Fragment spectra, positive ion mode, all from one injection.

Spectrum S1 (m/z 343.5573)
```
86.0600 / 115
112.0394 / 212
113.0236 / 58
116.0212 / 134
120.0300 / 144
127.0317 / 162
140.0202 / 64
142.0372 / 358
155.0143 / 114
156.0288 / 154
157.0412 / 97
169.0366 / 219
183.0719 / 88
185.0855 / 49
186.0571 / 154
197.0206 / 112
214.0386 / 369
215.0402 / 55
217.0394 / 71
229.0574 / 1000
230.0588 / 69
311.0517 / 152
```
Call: By mass alone: 113.0236 C5H5O3+, 86.0600 C4H8NO+. Formula: undetermined. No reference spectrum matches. RT 2.5 min.

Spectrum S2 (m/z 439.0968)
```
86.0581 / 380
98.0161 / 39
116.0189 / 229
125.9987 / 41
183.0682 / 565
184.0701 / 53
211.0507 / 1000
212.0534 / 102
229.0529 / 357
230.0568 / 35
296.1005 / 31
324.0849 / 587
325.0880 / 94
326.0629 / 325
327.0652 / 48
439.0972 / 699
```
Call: Formula: undetermined. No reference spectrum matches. RT 2.6 min.

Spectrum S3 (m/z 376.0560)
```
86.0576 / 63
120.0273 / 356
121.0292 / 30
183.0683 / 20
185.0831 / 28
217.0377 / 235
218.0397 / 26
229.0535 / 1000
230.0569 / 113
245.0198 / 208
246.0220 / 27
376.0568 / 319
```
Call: Formula: undetermined. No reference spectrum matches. RT 2.6 min.

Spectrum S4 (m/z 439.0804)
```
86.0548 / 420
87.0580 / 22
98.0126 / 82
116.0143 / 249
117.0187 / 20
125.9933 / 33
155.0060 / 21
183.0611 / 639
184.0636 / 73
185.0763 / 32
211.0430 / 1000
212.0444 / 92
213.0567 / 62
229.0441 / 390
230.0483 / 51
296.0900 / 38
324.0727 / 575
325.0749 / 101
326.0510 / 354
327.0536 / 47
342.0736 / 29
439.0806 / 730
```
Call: Tentative formulas, best first: C18H19N2O9S+ (score 0.13, explains 90%). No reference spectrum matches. RT 2.6 min.

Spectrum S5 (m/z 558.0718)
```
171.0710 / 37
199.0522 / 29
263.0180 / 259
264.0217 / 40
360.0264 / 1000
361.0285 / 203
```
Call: Tentative formulas, best first: C25H20NO12S+ (score 0.15, explains 100%). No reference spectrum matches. RT 2.6 min.

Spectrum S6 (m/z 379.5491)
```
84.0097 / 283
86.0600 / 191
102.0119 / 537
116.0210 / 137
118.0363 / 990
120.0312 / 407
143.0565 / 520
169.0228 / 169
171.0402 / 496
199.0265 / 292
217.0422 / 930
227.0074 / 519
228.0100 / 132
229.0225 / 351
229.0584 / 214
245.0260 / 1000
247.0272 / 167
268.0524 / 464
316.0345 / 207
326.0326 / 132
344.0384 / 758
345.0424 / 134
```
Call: By mass alone: 169.0228 C6H5N2O4+, 86.0600 C4H8NO+, 84.0097 C3H2NO2+. Formula: undetermined. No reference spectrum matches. RT 2.7 min.

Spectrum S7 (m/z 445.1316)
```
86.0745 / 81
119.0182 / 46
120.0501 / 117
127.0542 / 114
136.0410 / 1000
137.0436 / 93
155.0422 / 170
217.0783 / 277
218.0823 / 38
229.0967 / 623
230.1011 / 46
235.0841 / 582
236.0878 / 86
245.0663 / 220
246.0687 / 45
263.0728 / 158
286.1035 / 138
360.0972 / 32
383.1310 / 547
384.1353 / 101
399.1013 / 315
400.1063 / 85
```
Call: Formula: undetermined. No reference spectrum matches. RT 2.8 min.

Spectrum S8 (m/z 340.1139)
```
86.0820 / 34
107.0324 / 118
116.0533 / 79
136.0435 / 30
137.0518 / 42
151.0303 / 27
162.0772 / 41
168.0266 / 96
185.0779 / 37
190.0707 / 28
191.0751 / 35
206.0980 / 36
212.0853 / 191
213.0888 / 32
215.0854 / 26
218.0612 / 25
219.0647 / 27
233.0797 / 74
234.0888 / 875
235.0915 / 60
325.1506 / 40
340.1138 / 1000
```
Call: By mass alone: 107.0324 C3H7O4+. Tentative formulas, best first: C15H19FN3O3S+ (score 0.46, explains 93%). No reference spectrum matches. RT 2.8 min.

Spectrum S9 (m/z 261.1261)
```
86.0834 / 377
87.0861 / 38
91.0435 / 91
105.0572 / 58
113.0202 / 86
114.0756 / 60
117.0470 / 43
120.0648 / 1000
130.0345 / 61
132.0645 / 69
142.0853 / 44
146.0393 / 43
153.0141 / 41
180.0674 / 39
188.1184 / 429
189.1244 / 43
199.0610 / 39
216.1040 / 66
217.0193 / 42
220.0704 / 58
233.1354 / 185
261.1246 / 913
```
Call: By mass alone: 132.0645 C5H10NO3+, 120.0648 C4H10NO3+. Tentative formulas, best first: C14H17N2O3+ (score 0.09, explains 60%). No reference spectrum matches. RT 2.9 min.

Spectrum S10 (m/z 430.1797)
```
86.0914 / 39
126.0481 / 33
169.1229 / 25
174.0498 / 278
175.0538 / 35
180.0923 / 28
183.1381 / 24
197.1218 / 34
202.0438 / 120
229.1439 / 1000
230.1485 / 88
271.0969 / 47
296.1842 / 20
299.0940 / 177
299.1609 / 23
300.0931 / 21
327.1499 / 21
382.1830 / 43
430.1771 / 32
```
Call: Tentative formulas, best first: C22H28N3O4S+ (score 0.27, explains 96%). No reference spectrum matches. RT 2.9 min.

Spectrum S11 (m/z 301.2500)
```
84.0802 / 476 C5H10N+
85.0845 / 119
85.0971 / 61
120.0816 / 102 C8H10N+ loss of C8H23NO3
122.0965 / 59 C8H12N+ loss of C8H21NO3
129.1024 / 382 C6H13N2O+ loss of C10H20O2
130.0849 / 233 C6H12NO2+ loss of C10H21NO
131.0490 / 88 C9H7O+ loss of C7H26N2O2
132.0542 / 78
140.1403 / 74
147.1158 / 196 C11H15+ loss of C5H18N2O3
153.0663 / 119
154.0593 / 61
155.1497 / 70
185.0866 / 59
187.1631 / 84
188.1139 / 57
190.1191 / 65
203.1185 / 57
283.2375 / 61 C16H31N2O2+ loss of H2O
299.1340 / 65
301.2490 / 1000 C16H33N2O3+ (precursor)
```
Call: [M+H]+ of C16H32N2O3; a weak lead is Lys-C10:0, CCCCCCCCCC(=O)NC(CCCCN)C(=O)O or something close to it. Likely class: Carboxylic acids and derivatives. (p = 0.58). RT 3.0 min.
Chance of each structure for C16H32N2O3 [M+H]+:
15% Lys-C10:0, CCCCCCCCCC(=O)NC(CCCCN)C(=O)O
5% C10:0 N-Acyl Lysine, CCCCCCCCCC(=O)NCCCCC(N)C(=O)O
80% not listed

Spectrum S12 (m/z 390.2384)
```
86.0962 / 73 C5H12N+
91.0533 / 58 C7H7+
105.0698 / 143 C8H9+
117.0560 / 69 C5H9O3+
118.0644 / 43 C8H8N+
119.0728 / 56
120.0821 / 188 C8H10N+
130.0670 / 101
132.0799 / 349 C9H10N+
143.0839 / 45 C11H11+
159.1053 / 56
188.1435 / 830 C13H18N+
189.1460 / 70
200.0695 / 45 C12H10NO2+ loss of C9H22N2O2
231.1526 / 82
245.1655 / 258 C15H21N2O+ loss of C6H11NO3
246.1683 / 71
273.1593 / 397 C16H21N2O2+ loss of C5H11NO2
274.1640 / 128
277.1543 / 1000 C15H21N2O3+ loss of C6H11NO
278.1584 / 104
390.2384 / 799 C21H32N3O4+ (precursor)
```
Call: Best ion formula, uncertain: C21H32N3O4+. (p = 0.78). RT 3.0 min.

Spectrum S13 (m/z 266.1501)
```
84.0805 / 43 C5H10N+ loss of C8H10N2O3
107.0634 / 27
109.0751 / 224 C6H9N2+ loss of C7H11NO3
110.0679 / 36
112.0763 / 26 C6H10NO+ loss of C7H10N2O2
125.0721 / 48 C6H9N2O+ loss of C7H11NO2
137.0706 / 25 C7H9N2O+ loss of C6H11NO2
152.0859 / 25
153.0681 / 57
162.0817 / 22
163.0736 / 27
164.0738 / 23
164.0837 / 32
176.0838 / 36
177.0931 / 47
177.1376 / 51 C11H17N2+ loss of C2H3NO3
178.0936 / 37
219.1511 / 85
220.1444 / 399 C12H18N3O+ loss of CH2O2
221.1380 / 47
264.1714 / 26
266.1495 / 1000 C13H20N3O3+ (precursor)
```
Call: Best ion formula, uncertain: C13H20N3O3+. Likely class: Carboxylic acids and derivatives. (p = 0.63). RT 3.0 min.

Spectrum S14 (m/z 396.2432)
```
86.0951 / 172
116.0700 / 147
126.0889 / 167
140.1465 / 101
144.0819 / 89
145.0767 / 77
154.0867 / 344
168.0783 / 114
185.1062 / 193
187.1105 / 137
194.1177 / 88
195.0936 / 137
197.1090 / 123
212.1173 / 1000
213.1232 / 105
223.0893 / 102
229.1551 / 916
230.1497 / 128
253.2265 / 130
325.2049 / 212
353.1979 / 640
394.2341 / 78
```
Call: By mass alone: 116.0700 C5H10NO2+, 86.0951 C5H12N+. Often a marker: 86.0951 (leucine or isoleucine immonium); isomers are possible. Formula: undetermined. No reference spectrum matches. RT 3.1 min.

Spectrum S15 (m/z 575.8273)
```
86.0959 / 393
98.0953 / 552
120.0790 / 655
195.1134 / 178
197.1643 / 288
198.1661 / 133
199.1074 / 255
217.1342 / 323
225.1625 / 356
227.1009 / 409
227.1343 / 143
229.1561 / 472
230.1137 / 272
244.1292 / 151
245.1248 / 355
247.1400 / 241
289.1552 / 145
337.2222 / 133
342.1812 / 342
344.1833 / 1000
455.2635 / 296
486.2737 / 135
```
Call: By mass alone: 98.0953 C6H12N+, 86.0959 C5H12N+. Often a marker: 86.0959 (leucine or isoleucine immonium); isomers are possible. Formula: undetermined. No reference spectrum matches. RT 3.1 min.

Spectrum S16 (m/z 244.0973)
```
81.0633 / 119
91.0546 / 191 C7H7+ loss of C7H7NO3
102.0474 / 114
103.0520 / 191
107.0501 / 229 C7H7O+ loss of C7H7NO2
120.0787 / 212
131.0514 / 148
141.0689 / 110 C11H9+ loss of C3H5NO3
154.0724 / 284
155.0941 / 127
161.0506 / 119
161.0734 / 110
170.0541 / 119
170.0972 / 813 C12H12N+ loss of C2H2O3
171.1004 / 161
181.0888 / 178
198.0915 / 831 C13H12NO+ loss of CH2O2
198.1549 / 114
213.1253 / 119
216.1009 / 1000 C13H14NO2+ loss of CO
225.1592 / 136
228.1095 / 110
```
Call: Likely formula C14H13NO3 ([M+H]+, ion C14H14NO3+). (p = 0.87). RT 3.1 min.

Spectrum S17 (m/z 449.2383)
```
86.0942 / 68
110.0726 / 58
116.0712 / 100 C5H10NO2+
120.0790 / 60
123.0546 / 170 C6H7N2O+
148.0761 / 55 C9H10NO+
169.1336 / 105 C9H17N2O+
170.0756 / 66 C3H12N3O5+
179.0768 / 48 C4H11N4O4+
179.1180 / 1000 C10H15N2O+
180.1067 / 60
180.1210 / 52
207.1187 / 49 C16H15+
212.0711 / 53 C13H10NO2+
215.1377 / 944 C10H19N2O3+
216.1450 / 138
235.1080 / 953 C12H15N2O3+
235.1489 / 108 C18H19+
236.1057 / 65
403.2364 / 66 C21H31N4O4+ loss of CH2O2
447.2671 / 145
449.2367 / 64 C22H33N4O6+ (precursor)
```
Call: Likely formula C22H32N4O6 ([M+H]+, ion C22H33N4O6+). (p = 0.78). RT 3.2 min.

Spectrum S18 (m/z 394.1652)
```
86.0973 / 190 C5H12N+
103.0385 / 222 C4H7O3+
103.0507 / 156
131.0471 / 146
141.0691 / 134 C11H9+
145.0772 / 143
154.0671 / 134
156.0816 / 458 C11H10N+
167.0742 / 205
168.0802 / 199 C12H10N+
180.0816 / 283 C13H10N+
181.0859 / 163 C10H13O3+
292.1342 / 302 C19H18NO2+ loss of C4H6O3
304.1346 / 725 C20H18NO2+ loss of C3H6O3
316.1320 / 688 C21H18NO2+ loss of C2H6O3
317.1328 / 200
330.1548 / 148
334.1437 / 1000 C21H20NO3+ loss of C2H4O2
335.1483 / 138
346.1440 / 146 C22H20NO3+ loss of CH4O2
376.1569 / 212 C23H22NO4+ loss of H2O
394.1695 / 864 C23H24NO5+ (precursor)
```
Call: Best ion formula, uncertain: C23H24NO5+. (p = 0.68). RT 3.2 min.

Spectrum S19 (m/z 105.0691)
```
77.0395 / 42 C6H5+ loss of C2H4
79.0548 / 121 C6H7+ loss of C2H2
103.0535 / 158
105.0700 / 1000 C8H9+ (precursor)
```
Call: The ion is C8H9+. (p = 0.99). RT 3.2 min.

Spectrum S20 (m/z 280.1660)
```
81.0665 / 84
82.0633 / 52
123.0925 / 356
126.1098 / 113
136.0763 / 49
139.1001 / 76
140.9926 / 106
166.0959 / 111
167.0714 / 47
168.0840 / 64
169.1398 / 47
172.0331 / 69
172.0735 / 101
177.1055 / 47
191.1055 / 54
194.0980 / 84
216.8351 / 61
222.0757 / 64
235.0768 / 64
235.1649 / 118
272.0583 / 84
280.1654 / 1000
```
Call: Best ion formula, uncertain: C14H22N3O3+. A better scan would help confirm this. RT 3.3 min.

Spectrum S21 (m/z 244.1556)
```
86.0959 / 1000 C5H12N+ loss of C7H10O4
95.0868 / 82 C7H11+ loss of C5H11NO4
112.0767 / 98 C6H10NO+ loss of C6H12O3
113.0569 / 85
120.0810 / 386 C8H10N+ loss of C4H12O4
125.0701 / 66
132.1017 / 446 C6H14NO2+ loss of C6H8O2
133.1075 / 66
163.1484 / 108
169.1380 / 73
197.1292 / 136
198.0946 / 73
198.1507 / 193 C11H20NO2+ loss of CH2O2
199.1248 / 89
200.1186 / 73
202.0571 / 95
210.1636 / 76
221.0732 / 73
226.1634 / 130
226.2209 / 89
240.9391 / 104
242.0464 / 89
```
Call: Best ion formula, uncertain: C12H22NO4+. Likely class: Carboxylic acids and derivatives. (p = 0.84). RT 3.4 min.

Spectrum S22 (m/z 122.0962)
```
79.0516 / 28
93.9524 / 24
94.9016 / 22
95.0492 / 33
99.9453 / 36
105.0358 / 24
105.0691 / 1000 C8H9+ loss of NH3
106.0723 / 137
110.0338 / 28
122.0960 / 356 C8H12N+ (precursor)
```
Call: The ion is C8H12N+. Likely class: Benzene and substituted derivatives. A better scan would help confirm this. (p = 0.97). RT 3.5 min.

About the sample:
Organism listed for the study: Escherichia coli
Instrument: maXis 4G
Material: culture supernatant
Medium: tryptic soy broth
Extract: solid-phase extraction, methanol eluate
Data set: AMG Bloom Attack
MassIVE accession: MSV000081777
